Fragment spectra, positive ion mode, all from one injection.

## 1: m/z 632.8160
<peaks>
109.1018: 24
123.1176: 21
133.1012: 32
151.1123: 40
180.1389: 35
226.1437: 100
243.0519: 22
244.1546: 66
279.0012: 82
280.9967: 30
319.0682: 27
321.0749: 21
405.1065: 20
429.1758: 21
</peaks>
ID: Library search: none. No confident formula. Low-mass fragments fit 151.1123 C10H15O+, 133.1012 C10H13+, 123.1176 C9H15+, 109.1018 C8H13+. RT = 357 s

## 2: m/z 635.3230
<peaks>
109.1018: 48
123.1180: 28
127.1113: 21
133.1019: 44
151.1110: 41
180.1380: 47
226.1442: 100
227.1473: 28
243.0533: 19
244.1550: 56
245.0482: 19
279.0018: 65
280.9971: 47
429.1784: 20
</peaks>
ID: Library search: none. No confident formula. Low-mass fragments fit 133.1019 C10H13+, 109.1018 C8H13+. RT = 358 s

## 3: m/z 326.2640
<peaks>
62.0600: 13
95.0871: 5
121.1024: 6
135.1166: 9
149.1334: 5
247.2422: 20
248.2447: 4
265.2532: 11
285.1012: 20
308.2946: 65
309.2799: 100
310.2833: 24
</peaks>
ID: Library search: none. No confident formula. Low-mass fragments fit 149.1334 C11H17+, 135.1166 C10H15+, 62.0600 C2H8NO+. RT = 359 s

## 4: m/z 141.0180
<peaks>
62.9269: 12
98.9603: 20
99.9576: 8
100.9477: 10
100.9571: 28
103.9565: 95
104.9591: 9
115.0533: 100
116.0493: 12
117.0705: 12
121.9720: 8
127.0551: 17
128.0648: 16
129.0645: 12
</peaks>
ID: Likely inorganic or metal-containing ion. (p = 0.80). RT = 360 s

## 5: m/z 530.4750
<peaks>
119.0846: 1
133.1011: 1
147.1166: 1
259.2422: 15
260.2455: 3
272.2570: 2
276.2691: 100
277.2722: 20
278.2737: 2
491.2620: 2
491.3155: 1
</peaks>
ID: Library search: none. Ranked ion formulas (unconfirmed): C38H60N+ (score 0.33, explains 56%). RT = 363 s

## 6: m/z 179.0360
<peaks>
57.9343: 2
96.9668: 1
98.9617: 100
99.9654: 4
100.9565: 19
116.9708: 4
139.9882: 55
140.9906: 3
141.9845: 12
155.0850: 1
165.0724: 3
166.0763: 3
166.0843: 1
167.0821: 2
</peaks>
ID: Likely inorganic or metal-containing ion. (p = 0.80). RT = 365 s

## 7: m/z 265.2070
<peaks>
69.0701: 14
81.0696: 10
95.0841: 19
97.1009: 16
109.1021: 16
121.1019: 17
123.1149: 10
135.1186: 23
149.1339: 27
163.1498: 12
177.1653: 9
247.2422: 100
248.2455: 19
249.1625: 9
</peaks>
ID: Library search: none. No confident formula. RT = 368 s

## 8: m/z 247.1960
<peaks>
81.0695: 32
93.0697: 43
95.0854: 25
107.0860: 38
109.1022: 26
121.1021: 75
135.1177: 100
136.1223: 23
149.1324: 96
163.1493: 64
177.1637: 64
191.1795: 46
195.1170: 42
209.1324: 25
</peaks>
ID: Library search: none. No confident formula. RT = 368 s

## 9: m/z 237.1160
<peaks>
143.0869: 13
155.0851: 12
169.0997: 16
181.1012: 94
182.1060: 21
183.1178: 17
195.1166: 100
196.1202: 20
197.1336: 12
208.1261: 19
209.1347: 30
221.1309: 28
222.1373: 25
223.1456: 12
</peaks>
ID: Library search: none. No confident formula. RT = 371 s

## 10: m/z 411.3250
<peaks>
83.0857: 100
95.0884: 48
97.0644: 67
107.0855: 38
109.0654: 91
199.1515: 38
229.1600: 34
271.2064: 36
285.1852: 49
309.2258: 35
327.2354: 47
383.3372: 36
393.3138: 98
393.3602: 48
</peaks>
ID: Best ion formula, uncertain: C28H43O2+. This scan alone may not settle the call. RT = 374 s

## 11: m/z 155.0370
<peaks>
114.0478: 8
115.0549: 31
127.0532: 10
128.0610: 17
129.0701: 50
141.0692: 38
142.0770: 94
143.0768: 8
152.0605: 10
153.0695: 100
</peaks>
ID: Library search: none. No confident formula. RT = 375 s

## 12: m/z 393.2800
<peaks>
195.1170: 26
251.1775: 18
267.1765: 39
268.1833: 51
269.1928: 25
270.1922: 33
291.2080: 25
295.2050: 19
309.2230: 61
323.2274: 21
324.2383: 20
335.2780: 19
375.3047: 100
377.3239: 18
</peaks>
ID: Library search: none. No confident formula. RT = 375 s

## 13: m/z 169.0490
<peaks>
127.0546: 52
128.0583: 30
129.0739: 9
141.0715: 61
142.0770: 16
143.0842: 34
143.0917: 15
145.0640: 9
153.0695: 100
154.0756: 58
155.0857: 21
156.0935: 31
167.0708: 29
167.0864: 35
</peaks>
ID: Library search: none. No confident formula. RT = 375 s

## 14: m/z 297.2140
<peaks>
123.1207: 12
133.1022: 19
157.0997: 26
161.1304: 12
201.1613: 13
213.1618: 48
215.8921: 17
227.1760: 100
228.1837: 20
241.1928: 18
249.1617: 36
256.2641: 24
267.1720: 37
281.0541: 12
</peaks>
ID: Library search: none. No confident formula. RT = 376 s

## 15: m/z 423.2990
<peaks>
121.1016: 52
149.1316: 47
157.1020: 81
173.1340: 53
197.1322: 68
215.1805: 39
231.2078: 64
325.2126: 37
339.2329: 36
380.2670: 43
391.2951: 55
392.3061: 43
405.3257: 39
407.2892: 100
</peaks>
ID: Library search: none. No confident formula. Low-mass fragments fit 157.1020 C12H13+, 121.1016 C9H13+. RT = 377 s

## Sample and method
Organism: Lecanicillium psalliotae
MS platform: Xevo TQ MS
Sample: strain: H35; medium: oats
Study: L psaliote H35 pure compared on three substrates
